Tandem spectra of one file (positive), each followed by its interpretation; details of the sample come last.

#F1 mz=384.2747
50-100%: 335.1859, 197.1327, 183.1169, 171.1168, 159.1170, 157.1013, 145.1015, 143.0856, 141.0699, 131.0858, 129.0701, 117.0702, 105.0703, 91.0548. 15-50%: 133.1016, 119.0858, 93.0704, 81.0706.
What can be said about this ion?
C21H38NO5+; most likely C21H34O5 as [M+NH4]+. No structure assigned. (p = 0.89). Retention 534 s.

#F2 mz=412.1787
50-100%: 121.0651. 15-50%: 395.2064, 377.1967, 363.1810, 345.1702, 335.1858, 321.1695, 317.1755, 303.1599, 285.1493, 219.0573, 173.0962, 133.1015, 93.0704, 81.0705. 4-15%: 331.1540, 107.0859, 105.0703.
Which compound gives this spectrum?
Small ions: 121.0651 C8H9O+, 93.0704 C7H9+, 81.0705 C6H9+. Tentative formulas, best first: C20H30NO6S+ 0.72. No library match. Retention 563 s.

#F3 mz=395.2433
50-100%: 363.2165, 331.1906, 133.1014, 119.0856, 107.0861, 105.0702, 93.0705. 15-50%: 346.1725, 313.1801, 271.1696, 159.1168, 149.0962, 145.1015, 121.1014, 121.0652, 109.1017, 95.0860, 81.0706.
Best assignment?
C22H35O6+; most likely C22H34O6 as [M+H]+. No structure assigned. (p = 0.85). Retention 571 s.

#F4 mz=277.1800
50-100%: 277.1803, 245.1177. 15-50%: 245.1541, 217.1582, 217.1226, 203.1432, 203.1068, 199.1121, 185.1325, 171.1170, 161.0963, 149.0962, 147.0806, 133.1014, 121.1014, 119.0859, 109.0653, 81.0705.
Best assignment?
Neutral losses: CH4O to 245.1541. Composition C17H25O3+; not identified further. (p = 1.00). Retention 577 s.

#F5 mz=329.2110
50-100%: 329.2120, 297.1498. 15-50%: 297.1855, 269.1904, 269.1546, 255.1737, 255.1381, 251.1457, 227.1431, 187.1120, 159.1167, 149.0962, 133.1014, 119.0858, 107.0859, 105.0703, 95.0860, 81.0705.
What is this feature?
Neutral losses: CH4O to 297.1855, C2H4O2 to 269.1904. Composition C21H29O3+; not identified further. (p = 1.00). Retention 623 s.

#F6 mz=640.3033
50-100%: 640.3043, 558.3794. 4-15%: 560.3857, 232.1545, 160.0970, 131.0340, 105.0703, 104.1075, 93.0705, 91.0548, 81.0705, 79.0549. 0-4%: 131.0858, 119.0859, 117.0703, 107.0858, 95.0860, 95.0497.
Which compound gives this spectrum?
Small ions: 160.0970 C7H14NO3+, 91.0548 C7H7+, 79.0549 C6H7+. No confident formula. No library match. Retention 637 s.

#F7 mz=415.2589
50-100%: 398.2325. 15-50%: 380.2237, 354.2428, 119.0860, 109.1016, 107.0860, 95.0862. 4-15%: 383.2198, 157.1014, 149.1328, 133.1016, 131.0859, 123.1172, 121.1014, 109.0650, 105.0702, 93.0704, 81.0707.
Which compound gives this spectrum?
Neutral losses: NH3 to 398.2325, H2O + NH3 to 380.2237. Composition C24H35N2O4+; not identified further. (p = 0.99). Retention 652 s.

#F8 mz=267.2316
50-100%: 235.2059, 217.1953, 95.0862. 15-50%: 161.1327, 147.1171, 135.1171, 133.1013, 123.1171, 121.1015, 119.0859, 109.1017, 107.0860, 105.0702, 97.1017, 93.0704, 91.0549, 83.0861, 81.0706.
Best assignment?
Neutral losses: CH4O to 235.2059. A weak lead: FA 16:1;O methyl ester, C17H32O3, [M+H-H2O]+. (p = 0.55). Retention 677 s.

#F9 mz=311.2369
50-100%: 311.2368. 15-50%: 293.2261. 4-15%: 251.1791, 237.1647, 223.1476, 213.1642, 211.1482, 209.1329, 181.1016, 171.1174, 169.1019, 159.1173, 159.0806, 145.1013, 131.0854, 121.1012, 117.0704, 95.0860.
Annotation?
Neutral losses: H2O to 293.2261. Composition C22H31O+; not identified further. (p = 0.99). Retention 679 s.

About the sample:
Source given for the study: environmental samples
Acquired on: Q Exactive
This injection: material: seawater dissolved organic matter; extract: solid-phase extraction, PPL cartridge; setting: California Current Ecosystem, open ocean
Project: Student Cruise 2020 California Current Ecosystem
Keywords: DOM, Ocean, CCE
